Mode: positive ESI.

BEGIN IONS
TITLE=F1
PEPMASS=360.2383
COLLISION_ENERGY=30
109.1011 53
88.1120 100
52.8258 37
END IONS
Tentative composition C18H34NO6+. This ion alone may not settle the call. Estimated probability 0.83. The spectrum may be mixed. tR 17.5 min.
Peak assignments: m/z 109.1011 C8H13+; m/z 88.1120 C5H14N+

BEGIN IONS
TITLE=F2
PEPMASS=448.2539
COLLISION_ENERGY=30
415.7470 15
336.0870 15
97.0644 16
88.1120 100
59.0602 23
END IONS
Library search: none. Formula: undetermined. Low-mass fragments fit 97.0644 C6H9O+, 88.1120 C5H14N+, 59.0602 C2H7N2+. The spectrum may be mixed. tR 17.5 min.

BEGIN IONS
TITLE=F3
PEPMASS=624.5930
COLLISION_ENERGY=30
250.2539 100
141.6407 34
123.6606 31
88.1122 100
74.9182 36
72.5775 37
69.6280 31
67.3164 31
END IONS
The ion is C39H78NO4+. This scan alone may not settle the call. Much of the strong signal is not assigned to this ion. tR 17.5 min.

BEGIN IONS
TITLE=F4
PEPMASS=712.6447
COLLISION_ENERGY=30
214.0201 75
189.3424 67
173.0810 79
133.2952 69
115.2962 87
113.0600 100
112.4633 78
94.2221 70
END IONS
Tentative composition C43H86NO6+. tR 17.5 min.

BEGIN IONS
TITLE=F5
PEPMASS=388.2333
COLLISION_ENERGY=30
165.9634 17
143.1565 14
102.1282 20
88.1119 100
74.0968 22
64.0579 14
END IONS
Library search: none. Formula: undetermined. Low-mass fragments fit 88.1119 C5H14N+, 74.0968 C4H12N+. The spectrum may be mixed. tR 17.5 min.

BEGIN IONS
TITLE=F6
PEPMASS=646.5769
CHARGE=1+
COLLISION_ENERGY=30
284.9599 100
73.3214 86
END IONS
Tentative composition C41H76NO4+. This scan alone may not settle the call. Much of the strong signal is not assigned to this ion. tR 17.5 min.

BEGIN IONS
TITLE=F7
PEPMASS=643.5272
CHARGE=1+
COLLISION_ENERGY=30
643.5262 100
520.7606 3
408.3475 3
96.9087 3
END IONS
The ion is C39H72NaO5+. This ion alone may not settle the call. tR 17.5 min.

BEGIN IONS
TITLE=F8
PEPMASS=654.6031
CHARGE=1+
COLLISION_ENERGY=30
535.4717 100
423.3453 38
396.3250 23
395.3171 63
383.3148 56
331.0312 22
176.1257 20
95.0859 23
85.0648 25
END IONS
Tentative composition C40H80NO5+. Much of the strong signal is not assigned to this ion. The spectrum may be mixed. tR 17.5 min.

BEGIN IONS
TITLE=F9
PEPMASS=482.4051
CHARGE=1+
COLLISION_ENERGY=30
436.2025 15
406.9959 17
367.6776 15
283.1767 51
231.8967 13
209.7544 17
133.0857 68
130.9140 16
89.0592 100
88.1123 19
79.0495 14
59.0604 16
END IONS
Likely formula C25H52O7 ([M+NH4]+, ion C25H56NO7+). This scan alone may not settle the call. Estimated probability 0.84. tR 17.5 min.
Possible structures for C25H52O7 [M+NH4]+ (probability): CCCCCCCCCCCCCOCCOCCOCCOCCOCCOCCO (0.22); CCCCCCCCCCCC(C)OCCOCCOCCOCCOCCOCCO (in silico) (0.06); none of these (0.72)

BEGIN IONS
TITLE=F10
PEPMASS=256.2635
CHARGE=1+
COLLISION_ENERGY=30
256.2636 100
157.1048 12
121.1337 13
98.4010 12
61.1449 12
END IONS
Tentative composition C16H34NO+. Possibly formed in the source. tR 17.5 min.

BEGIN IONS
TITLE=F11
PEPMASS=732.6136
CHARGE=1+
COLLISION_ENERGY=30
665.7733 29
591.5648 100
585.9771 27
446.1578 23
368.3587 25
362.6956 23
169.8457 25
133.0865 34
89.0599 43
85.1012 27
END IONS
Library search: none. Formula: undetermined. Low-mass fragments fit 89.0599 C4H9O2+, 85.1012 C6H13+. Possible markers: 89.0599 (polyethylene glycol unit). The spectrum may be mixed. tR 17.5 min.

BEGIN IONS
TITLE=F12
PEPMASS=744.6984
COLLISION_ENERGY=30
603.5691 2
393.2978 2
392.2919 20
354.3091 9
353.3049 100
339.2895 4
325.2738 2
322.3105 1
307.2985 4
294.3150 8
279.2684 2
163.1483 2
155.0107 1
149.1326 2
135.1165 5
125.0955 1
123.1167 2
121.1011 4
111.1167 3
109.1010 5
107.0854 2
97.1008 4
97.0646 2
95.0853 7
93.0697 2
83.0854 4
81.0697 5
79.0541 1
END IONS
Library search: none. Formula candidates: C45H95NO4P+ 0.18. Low-mass fragments fit 109.1010 C8H13+, 95.0853 C7H11+, 81.0697 C6H9+. The spectrum may be mixed. tR 17.5 min.

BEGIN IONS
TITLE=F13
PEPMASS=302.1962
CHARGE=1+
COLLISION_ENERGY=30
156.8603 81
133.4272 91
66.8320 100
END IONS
Tentative composition C15H28NO5+. This scan alone may not settle the call. Much of the strong signal is not assigned to this ion. tR 17.5 min.

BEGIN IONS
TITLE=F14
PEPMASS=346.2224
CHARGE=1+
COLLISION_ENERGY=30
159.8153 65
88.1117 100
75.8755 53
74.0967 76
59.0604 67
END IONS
Tentative composition C17H32NO6+. This scan alone may not settle the call. Much of the strong signal is not assigned to this ion. tR 17.5 min.

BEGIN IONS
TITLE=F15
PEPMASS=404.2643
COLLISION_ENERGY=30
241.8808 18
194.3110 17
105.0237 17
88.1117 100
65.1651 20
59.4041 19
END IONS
Tentative composition C20H38NO7+. This ion alone may not settle the call. Estimated probability 0.80. tR 17.5 min.
Peak assignments: m/z 88.1117 C5H14N+

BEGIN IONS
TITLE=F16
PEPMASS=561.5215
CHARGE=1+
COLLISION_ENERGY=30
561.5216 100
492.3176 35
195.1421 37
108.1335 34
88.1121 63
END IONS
Tentative composition C35H70NaO3+. This ion alone may not settle the call. Much of the strong signal is not assigned to this ion. tR 17.5 min.

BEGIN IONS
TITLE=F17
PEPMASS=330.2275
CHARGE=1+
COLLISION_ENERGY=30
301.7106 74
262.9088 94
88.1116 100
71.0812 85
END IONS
Tentative composition C17H32NO5+. Much of the strong signal is not assigned to this ion. The spectrum may be mixed. tR 17.5 min.

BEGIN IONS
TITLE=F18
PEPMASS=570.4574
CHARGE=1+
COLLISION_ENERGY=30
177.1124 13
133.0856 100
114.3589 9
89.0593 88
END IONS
Likely formula C29H60O9 ([M+NH4]+, ion C29H64NO9+). Estimated probability 0.95. tR 17.5 min.
Possible structures for C29H60O9 [M+NH4]+ (probability): CCCCCCCCCCCC(C)OCCOCCOCCOCCOCCOCCOCCOCCO (0.26); CCCCCCCCCCCCCOCCOCCOCCOCCOCCOCCOCCOCCO (0.14); CCCCCCCCCCC(CC)OCCOCCOCCOCCOCCOCCOCCOCCO (in silico) (0.04); CCCCCCC(CCCCCC)OCCOCCOCCOCCOCCOCCOCCOCCO (in silico) (0.03); none of these (0.53)
Peak assignments: m/z 177.1124 C8H17O4+; m/z 133.0856 C6H13O3+; m/z 89.0593 C4H9O2+

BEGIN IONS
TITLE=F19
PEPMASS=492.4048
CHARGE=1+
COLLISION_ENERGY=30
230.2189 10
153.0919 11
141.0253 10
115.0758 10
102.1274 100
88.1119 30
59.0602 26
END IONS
Tentative composition C30H54NO4+. Estimated probability 0.65. The spectrum may be mixed. tR 17.5 min.
Peak assignments: m/z 115.0758 C6H11O2+; m/z 102.1274 C6H16N+; m/z 88.1119 C5H14N+

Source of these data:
Mass spectrometer: Thermo Orbitrap ID-X Tribrid
Study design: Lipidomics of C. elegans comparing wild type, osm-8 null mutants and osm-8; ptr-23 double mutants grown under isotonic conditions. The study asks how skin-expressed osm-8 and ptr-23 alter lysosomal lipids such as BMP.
This injection: run type: pooled QC; method: positive mode lipidomics, C18; material: Worms; chromatography: Reversed phase; Thermo Accucore Vanquish C18+ UHPLC (100 x 2.1mm, 1.5um)
Dataset: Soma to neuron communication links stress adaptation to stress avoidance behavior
